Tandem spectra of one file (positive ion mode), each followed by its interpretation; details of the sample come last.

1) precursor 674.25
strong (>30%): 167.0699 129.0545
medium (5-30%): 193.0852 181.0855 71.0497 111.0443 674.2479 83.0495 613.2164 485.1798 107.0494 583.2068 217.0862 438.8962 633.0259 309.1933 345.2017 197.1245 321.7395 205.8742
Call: Small ions: 129.0545 C6H9O3+, 111.0443 C6H7O2+, 107.0494 C7H7O+, 83.0495 C5H7O+, 71.0497 C4H7O+. Observed at 3.1 min.

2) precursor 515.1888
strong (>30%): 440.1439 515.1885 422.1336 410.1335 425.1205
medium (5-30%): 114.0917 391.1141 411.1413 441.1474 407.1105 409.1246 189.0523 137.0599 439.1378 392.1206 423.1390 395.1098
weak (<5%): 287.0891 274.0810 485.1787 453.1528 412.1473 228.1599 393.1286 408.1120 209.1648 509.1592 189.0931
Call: Small ions: 137.0599 C8H9O2+, 114.0917 C6H12NO+. Observed at 2.8 min.

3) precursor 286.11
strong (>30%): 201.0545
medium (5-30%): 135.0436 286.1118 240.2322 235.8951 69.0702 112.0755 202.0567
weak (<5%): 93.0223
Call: Small ions: 112.0755 C6H10NO+, 69.0702 C5H9+. Observed at 4.4 min.

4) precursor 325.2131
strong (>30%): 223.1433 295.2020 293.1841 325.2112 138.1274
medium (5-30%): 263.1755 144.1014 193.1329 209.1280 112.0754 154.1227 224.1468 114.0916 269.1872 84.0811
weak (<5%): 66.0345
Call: Small ions: 154.1227 C9H16NO+, 138.1274 C9H16N+, 114.0916 C6H12NO+, 112.0754 C6H10NO+, 84.0811 C5H10N+. Observed at 4.0 min.

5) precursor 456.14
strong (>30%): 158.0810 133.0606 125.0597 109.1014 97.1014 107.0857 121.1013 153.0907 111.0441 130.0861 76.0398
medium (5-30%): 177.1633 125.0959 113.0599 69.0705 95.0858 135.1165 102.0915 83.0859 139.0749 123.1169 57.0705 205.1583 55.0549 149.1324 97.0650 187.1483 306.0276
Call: Small ions: 158.0810 C7H12NO3+, 130.0861 C6H12NO2+, 125.0597 C7H9O2+, 111.0441 C6H7O2+, 109.1014 C8H13+, 107.0857 C8H11+, 97.1014 C7H13+, 76.0398 C2H6NO2+. Observed at 4.1 min.

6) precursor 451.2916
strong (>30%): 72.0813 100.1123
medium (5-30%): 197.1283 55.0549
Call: Small ions: 100.1123 C6H14N+, 72.0813 C4H10N+. Observed at 2.9 min.

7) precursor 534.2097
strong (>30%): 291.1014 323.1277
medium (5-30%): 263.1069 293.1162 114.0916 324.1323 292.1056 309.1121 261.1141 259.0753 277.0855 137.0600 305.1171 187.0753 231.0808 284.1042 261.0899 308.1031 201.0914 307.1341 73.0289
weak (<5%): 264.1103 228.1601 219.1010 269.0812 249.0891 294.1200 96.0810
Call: Small ions: 137.0600 C8H9O2+, 114.0916 C6H12NO+, 73.0289 C3H5O2+. Observed at 2.8 min.

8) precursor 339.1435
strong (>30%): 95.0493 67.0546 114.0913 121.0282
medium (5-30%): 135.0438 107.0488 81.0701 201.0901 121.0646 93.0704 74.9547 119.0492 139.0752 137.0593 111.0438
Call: Small ions: 121.0646 C8H9O+, 121.0282 C7H5O2+, 114.0913 C6H12NO+, 107.0488 C7H7O+, 95.0493 C6H7O+, 93.0704 C7H9+, 81.0701 C6H9+, 67.0546 C5H7+. Observed at 3.0 min.

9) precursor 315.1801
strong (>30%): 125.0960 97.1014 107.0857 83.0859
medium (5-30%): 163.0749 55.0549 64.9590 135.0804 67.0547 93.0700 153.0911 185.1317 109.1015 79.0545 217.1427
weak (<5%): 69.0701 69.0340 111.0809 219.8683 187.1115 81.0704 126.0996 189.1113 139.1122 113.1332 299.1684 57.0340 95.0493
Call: Small ions: 135.0804 C9H11O+, 125.0960 C8H13O+, 109.1015 C8H13+, 107.0857 C8H11+, 97.1014 C7H13+, 93.0700 C7H9+, 83.0859 C6H11+, 67.0547 C5H7+. Observed at 4.2 min.

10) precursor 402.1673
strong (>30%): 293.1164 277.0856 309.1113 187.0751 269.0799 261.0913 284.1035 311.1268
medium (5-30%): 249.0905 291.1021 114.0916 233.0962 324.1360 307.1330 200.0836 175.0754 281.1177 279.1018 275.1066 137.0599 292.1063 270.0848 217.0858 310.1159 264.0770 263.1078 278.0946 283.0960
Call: Small ions: 137.0599 C8H9O2+, 114.0916 C6H12NO+. Observed at 3.1 min.

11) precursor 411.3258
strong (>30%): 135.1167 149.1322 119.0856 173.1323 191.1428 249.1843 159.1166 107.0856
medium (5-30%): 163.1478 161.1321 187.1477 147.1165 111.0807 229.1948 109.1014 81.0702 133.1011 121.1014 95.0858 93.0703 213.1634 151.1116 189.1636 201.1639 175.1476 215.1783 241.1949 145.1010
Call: Small ions: 173.1323 C13H17+, 159.1166 C12H15+, 149.1322 C11H17+, 135.1167 C10H15+, 119.0856 C9H11+, 111.0807 C7H11O+, 109.1014 C8H13+, 107.0856 C8H11+. Observed at 4.3 min.

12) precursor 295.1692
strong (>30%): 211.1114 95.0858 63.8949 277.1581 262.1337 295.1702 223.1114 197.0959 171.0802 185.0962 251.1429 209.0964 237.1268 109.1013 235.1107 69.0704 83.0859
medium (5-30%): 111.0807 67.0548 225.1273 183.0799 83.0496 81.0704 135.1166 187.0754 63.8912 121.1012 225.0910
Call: Small ions: 171.0802 C12H11O+, 111.0807 C7H11O+, 109.1013 C8H13+, 95.0858 C7H11+, 83.0859 C6H11+, 83.0496 C5H7O+, 69.0704 C5H9+, 67.0548 C5H7+. Observed at 4.7 min.

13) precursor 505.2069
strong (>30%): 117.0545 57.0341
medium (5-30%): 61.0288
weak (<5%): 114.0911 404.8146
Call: Small ions: 117.0545 C5H9O3+, 61.0288 C2H5O2+, 57.0341 C3H5O+. Observed at 3.3 min.

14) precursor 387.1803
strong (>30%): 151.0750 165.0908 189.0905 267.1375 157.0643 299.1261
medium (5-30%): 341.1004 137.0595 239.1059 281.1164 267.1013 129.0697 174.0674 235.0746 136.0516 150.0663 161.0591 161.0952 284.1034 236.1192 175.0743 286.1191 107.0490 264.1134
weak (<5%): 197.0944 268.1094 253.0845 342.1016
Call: Small ions: 129.0697 C10H9+, 107.0490 C7H7O+. Observed at 3.4 min.

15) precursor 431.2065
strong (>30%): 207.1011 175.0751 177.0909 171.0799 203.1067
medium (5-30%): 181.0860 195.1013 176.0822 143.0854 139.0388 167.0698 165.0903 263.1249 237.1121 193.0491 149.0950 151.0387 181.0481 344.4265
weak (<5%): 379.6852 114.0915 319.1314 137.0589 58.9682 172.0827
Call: Small ions: 151.0387 C8H7O3+, 143.0854 C11H11+, 139.0388 C7H7O3+. Observed at 3.4 min.

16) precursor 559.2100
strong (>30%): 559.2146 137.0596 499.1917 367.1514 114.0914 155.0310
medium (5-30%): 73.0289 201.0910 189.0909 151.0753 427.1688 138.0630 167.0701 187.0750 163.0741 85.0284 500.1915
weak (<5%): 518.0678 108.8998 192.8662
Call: Small ions: 114.0914 C6H12NO+, 85.0284 C4H5O2+, 73.0289 C3H5O2+. Observed at 2.8 min.

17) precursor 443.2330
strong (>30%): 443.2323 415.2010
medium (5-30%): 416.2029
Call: No confident match or formula. Observed at 4.6 min.

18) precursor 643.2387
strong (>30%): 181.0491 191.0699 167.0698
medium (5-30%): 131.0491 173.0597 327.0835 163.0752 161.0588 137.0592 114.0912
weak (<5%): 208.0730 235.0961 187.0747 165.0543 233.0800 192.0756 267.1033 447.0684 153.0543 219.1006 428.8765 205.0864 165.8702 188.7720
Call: Small ions: 114.0912 C6H12NO+. Observed at 3.3 min.

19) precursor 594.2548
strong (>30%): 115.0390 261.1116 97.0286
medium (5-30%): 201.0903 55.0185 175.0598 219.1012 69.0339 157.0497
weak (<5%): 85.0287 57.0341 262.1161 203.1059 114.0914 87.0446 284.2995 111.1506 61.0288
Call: Small ions: 157.0497 C7H9O4+, 115.0390 C5H7O3+, 97.0286 C5H5O2+, 69.0339 C4H5O+. Observed at 3.2 min.

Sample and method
Organism or sample type: Euphorbiaceae
Instrument: Q-Exactive Plus
Preparation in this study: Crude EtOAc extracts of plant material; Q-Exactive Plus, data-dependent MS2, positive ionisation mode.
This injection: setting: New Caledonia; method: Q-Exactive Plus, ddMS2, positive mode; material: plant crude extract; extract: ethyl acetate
Data set: New Caledonian Euphorbiaceae part1
